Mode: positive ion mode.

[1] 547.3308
87.0399 : 118,
89.0602 : 999 = C4H9O2+ (piece *CCOCCO),
89.1076 : 77,
133.0855 : 949 = C6H13O3+ (piece *CCOCCOCCO),
134.0930 : 87,
175.0950 : 106 = C8H15O4+,
177.1121 : 338 = C8H17O4+ (piece *CCOCCOCCOCCO),
178.1133 : 164,
198.9079 : 81,
221.1392 : 288 = C10H21O5+ (piece *CCOCCOCCOCCOCCO),
353.2242 : 102,
397.2390 : 79,
403.0947 : 102,
415.2503 : 77 = C18H39O10+ (piece *OCCOCCOCCOCCOCCOCCOCCOCCOCCO),
503.3065 : 118 = C22H47O12+ (loss of C2H4O),
531.2725 : 133,
544.2562 : 106,
547.3330 : 147 = C24H51O13+ precursor
Result: Likely dodecaethylene glycol, OCCOCCOCCOCCOCCOCCOCCOCCOCCOCCOCCOCCO (C24H50O13, [M+H]+). Likely class: Organooxygen compounds. (p = 0.82). RT = 1.4 min.
Ranked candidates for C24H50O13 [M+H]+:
  dodecaethylene glycol, OCCOCCOCCOCCOCCOCCOCCOCCOCCOCCOCCOCCO, p=0.82
  other, p=0.18

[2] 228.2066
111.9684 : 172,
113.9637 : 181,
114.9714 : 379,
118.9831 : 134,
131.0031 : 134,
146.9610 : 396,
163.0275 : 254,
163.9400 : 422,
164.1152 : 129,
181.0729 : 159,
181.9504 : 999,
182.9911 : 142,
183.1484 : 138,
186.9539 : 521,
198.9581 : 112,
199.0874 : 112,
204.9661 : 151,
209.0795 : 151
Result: Neutral losses: C2H7N to 183.1484. RT = 1.6 min

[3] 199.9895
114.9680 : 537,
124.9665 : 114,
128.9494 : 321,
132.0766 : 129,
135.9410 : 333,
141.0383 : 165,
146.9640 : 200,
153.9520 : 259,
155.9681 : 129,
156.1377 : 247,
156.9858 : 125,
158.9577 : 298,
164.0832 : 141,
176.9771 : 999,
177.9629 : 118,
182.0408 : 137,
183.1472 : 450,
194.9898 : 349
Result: Reads as inorganic or metal-containing ion. This scan alone may not settle the call. (p = 0.78). RT = 1.6 min

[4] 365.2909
83.9754 : 84,
138.0548 : 129 = C7H8NO2+,
156.1382 : 876 = C9H18NO+,
157.1486 : 226,
183.1218 : 69,
183.1489 : 999 = C10H19N2O+,
184.9871 : 75,
189.0343 : 71,
192.9195 : 71,
207.9070 : 75,
239.9755 : 75,
284.8583 : 82,
293.9932 : 73,
308.0392 : 73,
321.2182 : 77,
339.2065 : 127,
341.1954 : 101,
347.9810 : 75
Result: Ion formula C20H37N4O2+; adduct and structure open. This scan alone may not settle the call. (p = 0.94). RT = 1.7 min

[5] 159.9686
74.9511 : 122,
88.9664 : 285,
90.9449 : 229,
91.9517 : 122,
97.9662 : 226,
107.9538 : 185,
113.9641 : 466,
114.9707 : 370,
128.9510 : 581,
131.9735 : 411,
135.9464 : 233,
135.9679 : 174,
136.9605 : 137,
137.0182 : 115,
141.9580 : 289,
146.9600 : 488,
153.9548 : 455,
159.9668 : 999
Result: Reads as inorganic or metal-containing ion. (p = 0.80). RT = 1.8 min

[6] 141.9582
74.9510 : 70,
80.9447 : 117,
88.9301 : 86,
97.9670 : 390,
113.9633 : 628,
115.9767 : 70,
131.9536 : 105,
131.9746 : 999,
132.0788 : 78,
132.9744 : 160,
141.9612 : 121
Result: Reads as inorganic or metal-containing ion. (p = 0.80). RT = 1.9 min

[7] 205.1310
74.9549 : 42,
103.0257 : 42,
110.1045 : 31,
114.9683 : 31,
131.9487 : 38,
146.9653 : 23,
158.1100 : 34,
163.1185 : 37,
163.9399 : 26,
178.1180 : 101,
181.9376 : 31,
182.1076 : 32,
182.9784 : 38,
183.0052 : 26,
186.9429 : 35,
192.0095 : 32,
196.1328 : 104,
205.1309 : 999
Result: Best ion formula, uncertain: C10H18N2NaO+. This scan alone may not settle the call. RT = 1.9 min

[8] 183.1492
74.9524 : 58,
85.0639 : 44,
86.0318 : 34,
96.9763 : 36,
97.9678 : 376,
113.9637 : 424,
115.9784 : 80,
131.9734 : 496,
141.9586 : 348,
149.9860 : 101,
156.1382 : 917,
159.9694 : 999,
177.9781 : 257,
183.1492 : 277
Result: C10H19N2O+; most likely C10H18N2O as [M+H]+. No structure assigned. Much of the strong signal is not assigned to this ion. RT = 2.0 min

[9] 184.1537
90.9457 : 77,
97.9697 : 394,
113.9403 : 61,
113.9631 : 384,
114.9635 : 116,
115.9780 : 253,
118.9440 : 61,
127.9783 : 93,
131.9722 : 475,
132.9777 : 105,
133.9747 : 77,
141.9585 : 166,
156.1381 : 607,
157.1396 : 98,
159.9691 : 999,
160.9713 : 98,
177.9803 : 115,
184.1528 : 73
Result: Best ion formula, uncertain: C10H19N2O+. What was isolated is the M+1 isotope of that ion. RT = 2.1 min

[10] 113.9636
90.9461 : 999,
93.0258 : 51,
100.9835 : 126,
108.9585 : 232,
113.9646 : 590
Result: Likely iron adduct ion: FeC2H4NO+. This scan alone may not settle the call. (p = 0.94). RT = 2.1 min

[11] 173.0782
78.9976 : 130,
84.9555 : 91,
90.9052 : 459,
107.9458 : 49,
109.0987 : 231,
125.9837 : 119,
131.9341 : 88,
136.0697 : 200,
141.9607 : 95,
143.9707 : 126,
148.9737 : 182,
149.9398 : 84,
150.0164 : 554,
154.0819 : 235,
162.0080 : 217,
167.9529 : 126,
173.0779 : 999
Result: Ion formula C6H14NaO4+; adduct and structure open. This ion alone may not settle the call. Much of the strong signal is not assigned to this ion. RT = 2.1 min

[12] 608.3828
85.0472 : 124,
89.0591 : 753 = C4H9O2+,
131.0707 : 242 = C6H11O3+,
133.0859 : 999 = C6H13O3+,
177.1134 : 445 = C11H15NO+•,
221.1395 : 242 = C13H19NO2+•,
241.9537 : 180,
265.1625 : 259 = C12H25O6+,
299.0566 : 138,
389.4054 : 177,
458.9073 : 151,
505.1542 : 121,
564.3574 : 118,
591.3586 : 498 = C26H55O14+ (loss of NH3),
592.3666 : 531,
593.3624 : 177,
606.3645 : 174,
608.3851 : 672 = C26H58NO14+ precursor
Result: Best ion formula, uncertain: C26H58NO14+. (p = 0.74). RT = 2.1 min

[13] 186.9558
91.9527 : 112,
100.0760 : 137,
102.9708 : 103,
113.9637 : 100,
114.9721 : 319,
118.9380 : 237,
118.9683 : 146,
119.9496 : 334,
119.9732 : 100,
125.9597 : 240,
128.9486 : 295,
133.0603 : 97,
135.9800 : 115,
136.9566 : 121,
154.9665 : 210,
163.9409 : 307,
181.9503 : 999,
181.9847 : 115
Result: Reads as inorganic or metal-containing ion. (p = 0.80). RT = 2.1 min

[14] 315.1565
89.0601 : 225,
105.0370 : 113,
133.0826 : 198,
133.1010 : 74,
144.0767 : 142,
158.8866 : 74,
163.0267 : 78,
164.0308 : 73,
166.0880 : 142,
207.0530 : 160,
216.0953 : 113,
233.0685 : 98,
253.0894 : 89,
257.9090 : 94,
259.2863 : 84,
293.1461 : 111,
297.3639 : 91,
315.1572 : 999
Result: By mass alone: 133.1010 C10H13+, 89.0601 C4H9O2+. RT = 2.2 min

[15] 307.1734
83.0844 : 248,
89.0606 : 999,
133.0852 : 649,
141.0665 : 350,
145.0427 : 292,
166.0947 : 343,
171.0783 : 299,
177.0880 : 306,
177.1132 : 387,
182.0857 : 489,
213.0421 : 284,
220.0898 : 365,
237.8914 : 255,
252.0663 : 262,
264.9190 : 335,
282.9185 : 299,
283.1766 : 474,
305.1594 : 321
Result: By mass alone: 89.0606 C4H9O2+, 83.0844 C6H11+. RT = 2.2 min

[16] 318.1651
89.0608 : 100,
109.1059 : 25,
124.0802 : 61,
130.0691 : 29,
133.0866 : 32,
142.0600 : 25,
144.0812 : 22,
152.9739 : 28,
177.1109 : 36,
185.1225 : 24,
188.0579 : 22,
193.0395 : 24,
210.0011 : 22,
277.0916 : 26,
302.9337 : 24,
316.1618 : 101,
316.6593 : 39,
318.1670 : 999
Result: By mass alone: 144.0812 C10H10N+, 142.0600 C5H8N3O2+. RT = 2.2 min

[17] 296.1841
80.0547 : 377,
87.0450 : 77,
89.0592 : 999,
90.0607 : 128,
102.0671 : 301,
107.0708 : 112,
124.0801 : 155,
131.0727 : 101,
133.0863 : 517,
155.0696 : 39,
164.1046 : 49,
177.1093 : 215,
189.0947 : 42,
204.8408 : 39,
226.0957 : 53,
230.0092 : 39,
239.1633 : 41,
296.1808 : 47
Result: By mass alone: 133.0863 C6H13O3+, 107.0708 C4H11O3+, 89.0592 C4H9O2+. RT = 2.3 min

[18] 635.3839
87.0444 : 167 = C4H7O2+,
89.0594 : 821 = C4H9O2+,
90.0599 : 99,
107.0692 : 42 = C4H11O3+,
133.0848 : 999 = C6H13O3+,
134.0917 : 39,
175.0939 : 107,
177.1106 : 445 = C8H17O4+,
219.1233 : 59 = C10H19O5+,
221.1395 : 124,
223.1502 : 45,
283.1709 : 45,
309.1912 : 70 = C14H29O7+,
353.2158 : 86 = C16H33O8+,
356.2721 : 44,
415.2512 : 42 = C18H39O10+,
547.3336 : 55 = C24H51O13+ (loss of C4H8O2),
635.3819 : 193 = C28H59O15+ precursor
Result: [M+H]+ of C28H58O15; best candidate, uncertain: HO-PEG14-OH, OCCOCCOCCOCCOCCOCCOCCOCCOCCOCCOCCOCCOCCOCCO. Likely class: Organooxygen compounds. (p = 0.65). RT = 2.3 min.
Ranked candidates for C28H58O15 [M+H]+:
  HO-PEG14-OH, OCCOCCOCCOCCOCCOCCOCCOCCOCCOCCOCCOCCOCCOCCO, p=0.65
  other, p=0.35

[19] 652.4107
87.0432 : 153 = C4H7O2+,
89.0578 : 559,
103.0399 : 108,
133.0853 : 999 = C6H13O3+ (piece *CCOCCOCCO),
177.1107 : 388 = C8H17O4+ (piece *CCOCCOCCOCCO),
221.1336 : 203,
265.1656 : 159 = C12H25O6+ (piece *CCOCCOCCOCCOCCOCCO),
309.1913 : 83 = C14H29O7+ (piece *CCOCCOCCOCCOCCOCCOCCO),
353.2187 : 93,
397.2540 : 66,
441.2591 : 57,
536.0289 : 56,
591.3532 : 126 = C26H55O14+ (piece *OCCOCCOCCOCCOCCOCCOCCOCCOCCOCCOCCOCCOCCO),
635.3803 : 944 = C28H59O15+ (loss of NH3),
636.3912 : 239,
637.3823 : 69,
649.3052 : 108,
652.4107 : 936 = C28H62NO15+ precursor
Result: Likely HO-PEG14-OH, OCCOCCOCCOCCOCCOCCOCCOCCOCCOCCOCCOCCOCCOCCO (C28H58O15, [M+NH4]+). Likely class: Organooxygen compounds. (p = 0.83). RT = 2.3 min.
Ranked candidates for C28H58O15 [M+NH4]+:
  HO-PEG14-OH, OCCOCCOCCOCCOCCOCCOCCOCCOCCOCCOCCOCCOCCOCCO, p=0.83
  other, p=0.17

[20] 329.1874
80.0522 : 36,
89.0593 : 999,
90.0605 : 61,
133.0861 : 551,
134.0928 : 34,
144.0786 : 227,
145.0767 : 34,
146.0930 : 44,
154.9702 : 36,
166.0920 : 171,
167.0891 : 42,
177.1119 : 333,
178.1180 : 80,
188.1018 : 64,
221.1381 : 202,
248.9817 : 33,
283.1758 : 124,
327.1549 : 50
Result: Best ion formula, uncertain: C19H25N2O3+. This scan alone may not settle the call. (p = 0.51). RT = 2.4 min

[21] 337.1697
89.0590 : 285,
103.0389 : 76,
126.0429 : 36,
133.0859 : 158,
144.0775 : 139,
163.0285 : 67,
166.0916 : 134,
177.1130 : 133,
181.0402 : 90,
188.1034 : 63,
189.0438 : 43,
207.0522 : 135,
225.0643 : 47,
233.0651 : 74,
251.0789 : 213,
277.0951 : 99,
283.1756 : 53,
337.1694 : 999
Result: By mass alone: 103.0389 C4H7O3+, 89.0590 C4H9O2+. RT = 2.4 min

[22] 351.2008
89.0590 : 999 = C4H9O2+,
90.0629 : 113,
107.0675 : 119,
124.0805 : 42,
133.0854 : 519 = C6H13O3+,
134.0903 : 113,
143.0945 : 37,
144.0761 : 249,
166.0909 : 276,
175.0952 : 50 = C8H15O4+,
177.1121 : 290 = C8H17O4+,
188.1021 : 136,
202.1068 : 39,
210.1110 : 42,
221.1365 : 69 = C10H21O5+,
250.1546 : 44,
283.1798 : 72,
351.1996 : 38 = C16H31O8+ precursor
Result: Best ion formula, uncertain: C16H31O8+. This scan alone may not settle the call. (p = 0.70). RT = 2.4 min.
Ranked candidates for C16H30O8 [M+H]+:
  OCCOCCOCCOCC#CCOCCOCCOCCO, p=0.06
  C#COCCOCCOCCOCCOCCOCCOCCO, p=0.04
  other, p=0.90

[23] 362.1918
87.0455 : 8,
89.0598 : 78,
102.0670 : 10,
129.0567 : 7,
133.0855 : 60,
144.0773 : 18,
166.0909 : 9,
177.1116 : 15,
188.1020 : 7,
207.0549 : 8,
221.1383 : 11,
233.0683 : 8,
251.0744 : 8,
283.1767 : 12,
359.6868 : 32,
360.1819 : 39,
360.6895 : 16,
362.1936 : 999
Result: By mass alone: 89.0598 C4H9O2+. RT = 2.4 min

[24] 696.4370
87.0427 : 86 = C4H7O2+,
89.0598 : 429 = C4H9O2+ (piece *CCOCCO),
133.0858 : 848 = C6H13O3+ (piece *CCOCCOCCO),
134.0889 : 52,
175.0960 : 110 = C8H15O4+,
177.1121 : 465 = C8H17O4+ (piece *CCOCCOCCOCCO),
178.1133 : 45,
221.1379 : 209 = C10H21O5+ (piece *CCOCCOCCOCCOCCO),
265.1650 : 40,
283.1761 : 55 = C12H27O7+ (piece *OCCOCCOCCOCCOCCOCCO),
309.1864 : 65,
353.2134 : 72,
397.2555 : 41,
635.3875 : 85 = C28H59O15+ (piece *OCCOCCOCCOCCOCCOCCOCCOCCOCCOCCOCCOCCOCCOCCO),
679.4082 : 999 = C30H63O16+ (loss of NH3),
680.4174 : 290,
681.4130 : 44,
696.4365 : 896 = C30H66NO16+ precursor
Result: Likely HO-PEG15-OH, OCCOCCOCCOCCOCCOCCOCCOCCOCCOCCOCCOCCOCCOCCOCCO (C30H62O16, [M+NH4]+). (p = 0.75). RT = 2.4 min.
Ranked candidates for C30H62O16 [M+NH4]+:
  HO-PEG15-OH, OCCOCCOCCOCCOCCOCCOCCOCCOCCOCCOCCOCCOCCOCCOCCO, p=0.75
  other, p=0.25

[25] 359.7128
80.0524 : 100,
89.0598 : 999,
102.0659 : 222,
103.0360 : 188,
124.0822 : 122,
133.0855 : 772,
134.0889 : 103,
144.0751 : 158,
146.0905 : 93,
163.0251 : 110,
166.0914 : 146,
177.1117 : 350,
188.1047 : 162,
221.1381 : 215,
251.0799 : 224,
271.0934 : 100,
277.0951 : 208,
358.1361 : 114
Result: By mass alone: 89.0598 C4H9O2+. RT = 2.4 min

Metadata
Organism or sample type: Homo sapiens
Mass spectrometer: maXis
Study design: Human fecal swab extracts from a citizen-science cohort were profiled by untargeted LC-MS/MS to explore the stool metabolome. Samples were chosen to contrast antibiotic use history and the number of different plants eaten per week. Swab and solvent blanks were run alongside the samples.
Material: feces (swab extract)
Extract: 90% ethanol
Title: AMG 500 09202016
